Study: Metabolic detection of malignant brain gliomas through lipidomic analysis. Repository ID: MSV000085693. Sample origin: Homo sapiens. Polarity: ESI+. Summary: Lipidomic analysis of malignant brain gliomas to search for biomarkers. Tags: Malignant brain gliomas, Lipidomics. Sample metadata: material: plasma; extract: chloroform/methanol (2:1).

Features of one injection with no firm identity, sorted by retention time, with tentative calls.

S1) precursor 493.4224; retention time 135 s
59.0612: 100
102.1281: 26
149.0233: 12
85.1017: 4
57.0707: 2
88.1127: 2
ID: Small ions: 102.1281 C6H16N+, 59.0612 C2H7N2+.

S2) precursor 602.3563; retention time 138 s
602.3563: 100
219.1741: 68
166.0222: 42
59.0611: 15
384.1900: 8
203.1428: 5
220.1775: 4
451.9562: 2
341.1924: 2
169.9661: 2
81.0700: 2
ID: Likely Cn1c(=O)n(Cc2cc(C(C)(C)C)c(O)c(C(C)(C)C)c2)c(=O)n(Cc2cc(C(C)(C)C)c(O)c(C(C)(C)C)c2)c1=O (C34H49N3O5, [M+Na]+).
Candidates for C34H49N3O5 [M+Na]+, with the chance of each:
Cn1c(=O)n(Cc2cc(C(C)(C)C)c(O)c(C(C)(C)C)c2)c(=O)n(Cc2cc(C(C)(C)C)c(O)c(C(C)(C)C)c2)c1=O (0.74)
something else (0.26)
Fragment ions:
59.0611 C2H7N2+
166.0222 C4H5N3NaO3+
203.1428 C14H19O+
384.1900 C19H27N3NaO4+
602.3563 precursor

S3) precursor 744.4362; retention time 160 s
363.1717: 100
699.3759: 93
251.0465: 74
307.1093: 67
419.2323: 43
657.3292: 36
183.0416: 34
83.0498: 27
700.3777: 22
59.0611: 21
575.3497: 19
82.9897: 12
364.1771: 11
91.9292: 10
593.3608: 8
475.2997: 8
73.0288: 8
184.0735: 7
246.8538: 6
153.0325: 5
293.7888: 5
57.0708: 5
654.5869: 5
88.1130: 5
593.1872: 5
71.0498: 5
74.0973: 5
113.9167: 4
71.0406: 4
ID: Small ions: 88.1130 C5H14N+, 83.0498 C5H7O+, 73.0288 C3H5O2+, 59.0611 C2H7N2+, 57.0708 C4H9+.

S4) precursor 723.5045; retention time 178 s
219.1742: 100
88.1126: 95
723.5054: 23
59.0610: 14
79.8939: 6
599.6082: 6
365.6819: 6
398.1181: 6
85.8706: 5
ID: Small ions: 88.1126 C5H14N+, 59.0610 C2H7N2+.

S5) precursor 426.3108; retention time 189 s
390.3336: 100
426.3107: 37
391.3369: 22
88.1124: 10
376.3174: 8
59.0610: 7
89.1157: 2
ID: Small ions: 88.1124 C5H14N+, 59.0610 C2H7N2+.

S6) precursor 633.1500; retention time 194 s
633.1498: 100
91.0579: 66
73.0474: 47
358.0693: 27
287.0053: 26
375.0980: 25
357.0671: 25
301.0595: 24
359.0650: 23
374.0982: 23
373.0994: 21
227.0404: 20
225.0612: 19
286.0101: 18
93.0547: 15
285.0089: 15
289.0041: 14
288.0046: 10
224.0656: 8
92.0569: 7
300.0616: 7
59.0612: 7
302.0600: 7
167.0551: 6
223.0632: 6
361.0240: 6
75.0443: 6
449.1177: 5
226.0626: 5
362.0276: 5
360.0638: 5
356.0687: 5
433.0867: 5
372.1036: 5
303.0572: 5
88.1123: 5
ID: Small ions: 93.0547 C3H9O3+, 88.1123 C5H14N+, 75.0443 C3H7O2+, 59.0612 C2H7N2+.

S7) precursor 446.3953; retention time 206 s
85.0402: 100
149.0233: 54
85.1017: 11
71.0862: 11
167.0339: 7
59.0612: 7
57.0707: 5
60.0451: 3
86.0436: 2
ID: Small ions: 85.1017 C6H13+, 85.0402 C3H5N2O+, 71.0862 C5H11+, 59.0612 C2H7N2+, 57.0707 C4H9+.

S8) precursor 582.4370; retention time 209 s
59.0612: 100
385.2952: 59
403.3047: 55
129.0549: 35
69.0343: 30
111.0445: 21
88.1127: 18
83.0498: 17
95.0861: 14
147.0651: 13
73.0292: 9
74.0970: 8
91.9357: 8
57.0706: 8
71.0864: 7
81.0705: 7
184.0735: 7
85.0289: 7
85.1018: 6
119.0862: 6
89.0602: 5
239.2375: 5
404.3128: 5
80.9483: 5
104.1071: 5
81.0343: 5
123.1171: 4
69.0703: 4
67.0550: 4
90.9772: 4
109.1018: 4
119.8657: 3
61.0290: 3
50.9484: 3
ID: Small ions: 119.0862 C9H11+, 104.1071 C5H14NO+, 95.0861 C7H11+, 89.0602 C4H9O2+, 88.1127 C5H14N+, 85.1018 C6H13+, 85.0289 C4H5O2+, 83.0498 C5H7O+, 81.0705 C6H9+, 81.0343 C5H5O+, 74.0970 C4H12N+, 73.0292 C3H5O2+, 71.0864 C5H11+, 69.0343 C4H5O+, 59.0612 C2H7N2+, 57.0706 C4H9+.

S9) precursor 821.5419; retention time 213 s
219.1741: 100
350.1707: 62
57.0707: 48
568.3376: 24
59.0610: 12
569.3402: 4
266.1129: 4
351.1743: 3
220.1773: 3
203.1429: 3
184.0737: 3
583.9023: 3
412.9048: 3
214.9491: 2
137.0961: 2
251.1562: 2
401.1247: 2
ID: Small ions: 59.0610 C2H7N2+, 57.0707 C4H9+.

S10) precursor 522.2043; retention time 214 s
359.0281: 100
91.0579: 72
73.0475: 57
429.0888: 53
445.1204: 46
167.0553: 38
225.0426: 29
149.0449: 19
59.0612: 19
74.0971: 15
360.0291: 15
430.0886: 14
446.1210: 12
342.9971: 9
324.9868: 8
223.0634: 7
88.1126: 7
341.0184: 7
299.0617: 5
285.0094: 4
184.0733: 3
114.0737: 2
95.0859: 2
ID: Reads as siloxane background ion.

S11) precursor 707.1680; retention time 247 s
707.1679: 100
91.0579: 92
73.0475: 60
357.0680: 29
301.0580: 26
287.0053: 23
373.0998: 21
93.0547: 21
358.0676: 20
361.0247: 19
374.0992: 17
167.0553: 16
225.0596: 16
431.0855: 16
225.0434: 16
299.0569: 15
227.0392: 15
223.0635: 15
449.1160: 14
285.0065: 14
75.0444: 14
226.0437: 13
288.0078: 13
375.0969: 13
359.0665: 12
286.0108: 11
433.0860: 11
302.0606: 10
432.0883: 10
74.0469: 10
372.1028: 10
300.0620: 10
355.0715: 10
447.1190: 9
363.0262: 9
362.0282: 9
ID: Small ions: 93.0547 C3H9O3+, 75.0444 C3H7O2+.

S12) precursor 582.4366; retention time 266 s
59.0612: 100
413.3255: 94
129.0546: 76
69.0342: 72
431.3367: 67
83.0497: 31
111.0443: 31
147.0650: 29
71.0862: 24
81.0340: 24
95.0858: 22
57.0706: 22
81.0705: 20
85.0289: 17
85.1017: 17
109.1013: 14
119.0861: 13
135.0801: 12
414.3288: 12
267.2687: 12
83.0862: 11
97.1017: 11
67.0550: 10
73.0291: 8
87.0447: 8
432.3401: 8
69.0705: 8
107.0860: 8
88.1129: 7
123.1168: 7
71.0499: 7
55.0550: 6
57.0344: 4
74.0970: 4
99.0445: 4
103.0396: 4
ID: Tentative composition C33H60NO7+.
Fragment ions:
55.0550 C4H7+
57.0344 C3H5O+
57.0706 C4H9+
67.0550 C5H7+
69.0342 C4H5O+
69.0705 C5H9+
71.0499 C4H7O+
71.0862 C5H11+
73.0291 C3H5O2+
81.0340 C5H5O+
81.0705 C6H9+
83.0497 C5H7O+
83.0862 C6H11+
85.0289 C4H5O2+
85.1017 C6H13+
87.0447 C4H7O2+
95.0858 C7H11+
97.1017 C7H13+
107.0860 C8H11+
109.1013 C8H13+
111.0443 C6H7O2+
119.0861 C9H11+
123.1168 C9H15+
129.0546 C6H9O3+
135.0801 C9H11O+
147.0650 C6H11O4+
267.2687 C18H35O+
413.3255 C24H45O5+
431.3367 C24H47O6+

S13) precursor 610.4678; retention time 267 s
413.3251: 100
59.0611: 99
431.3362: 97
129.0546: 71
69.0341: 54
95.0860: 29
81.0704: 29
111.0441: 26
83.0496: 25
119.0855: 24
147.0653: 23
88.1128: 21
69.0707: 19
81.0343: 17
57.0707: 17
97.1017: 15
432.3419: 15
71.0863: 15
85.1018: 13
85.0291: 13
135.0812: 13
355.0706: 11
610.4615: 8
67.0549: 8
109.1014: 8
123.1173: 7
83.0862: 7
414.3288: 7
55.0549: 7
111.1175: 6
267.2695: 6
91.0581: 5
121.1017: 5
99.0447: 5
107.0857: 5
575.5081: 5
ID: Small ions: 123.1173 C9H15+, 121.1017 C9H13+, 119.0855 C9H11+, 111.1175 C8H15+, 109.1014 C8H13+, 97.1017 C7H13+, 95.0860 C7H11+, 88.1128 C5H14N+, 85.1018 C6H13+, 85.0291 C4H5O2+, 83.0862 C6H11+, 81.0704 C6H9+, 81.0343 C5H5O+, 71.0863 C5H11+, 69.0707 C5H9+, 69.0341 C4H5O+, 67.0549 C5H7+, 59.0611 C2H7N2+, 57.0707 C4H9+, 55.0549 C4H7+.

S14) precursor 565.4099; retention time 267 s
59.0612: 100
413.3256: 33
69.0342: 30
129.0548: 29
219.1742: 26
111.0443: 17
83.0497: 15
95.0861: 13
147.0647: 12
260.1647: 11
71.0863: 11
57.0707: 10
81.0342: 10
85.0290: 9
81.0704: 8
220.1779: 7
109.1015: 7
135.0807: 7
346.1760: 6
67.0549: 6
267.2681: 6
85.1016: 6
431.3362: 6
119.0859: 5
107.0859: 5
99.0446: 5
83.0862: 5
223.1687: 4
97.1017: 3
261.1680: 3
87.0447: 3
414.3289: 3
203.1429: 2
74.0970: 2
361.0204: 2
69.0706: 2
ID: Ion C33H57O7+, likely [M+H]+ of C33H56O7; structure open.
Fragment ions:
57.0707 C4H9+
67.0549 C5H7+
69.0342 C4H5O+
71.0863 C5H11+
81.0342 C5H5O+
81.0704 C6H9+
83.0497 C5H7O+
83.0862 C6H11+
85.0290 C4H5O2+
85.1016 C6H13+
95.0861 C7H11+
99.0446 C5H7O2+
107.0859 C8H11+
109.1015 C8H13+
111.0443 C6H7O2+
119.0859 C9H11+
129.0548 C6H9O3+
135.0807 C9H11O+
147.0647 C6H11O4+
219.1742 C15H23O+
267.2681 C18H35O+
413.3256 C24H45O5+
431.3362 C24H47O6+

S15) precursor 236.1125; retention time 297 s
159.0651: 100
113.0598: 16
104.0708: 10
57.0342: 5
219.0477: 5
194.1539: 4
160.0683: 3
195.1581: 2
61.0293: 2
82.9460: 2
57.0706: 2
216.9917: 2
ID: [M+NH4]+ of C9H14O6; probably triacetin, CC(=O)OCC(COC(C)=O)OC(C)=O or a near isomer.
Candidates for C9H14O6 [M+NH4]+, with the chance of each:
triacetin, CC(=O)OCC(COC(C)=O)OC(C)=O (0.42)
1,1-diacetyloxypropan-2-yl acetate, CC(=O)OC(C)C(OC(C)=O)OC(C)=O (0.04)
something else (0.54)
Fragment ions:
57.0342 C3H5O+
113.0598 C6H9O2+
159.0651 C7H11O4+ loss of C2H7NO2

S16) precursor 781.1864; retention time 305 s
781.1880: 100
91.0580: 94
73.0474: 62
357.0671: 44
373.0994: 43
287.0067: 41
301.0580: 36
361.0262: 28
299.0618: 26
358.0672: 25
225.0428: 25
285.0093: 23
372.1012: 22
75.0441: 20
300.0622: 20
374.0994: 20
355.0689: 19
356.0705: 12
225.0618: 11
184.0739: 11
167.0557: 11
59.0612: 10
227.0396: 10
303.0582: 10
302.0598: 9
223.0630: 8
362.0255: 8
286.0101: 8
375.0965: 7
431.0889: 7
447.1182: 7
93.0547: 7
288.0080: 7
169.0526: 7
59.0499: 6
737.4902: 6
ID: Small ions: 93.0547 C3H9O3+, 75.0441 C3H7O2+, 59.0612 C2H7N2+, 59.0499 C3H7O+.
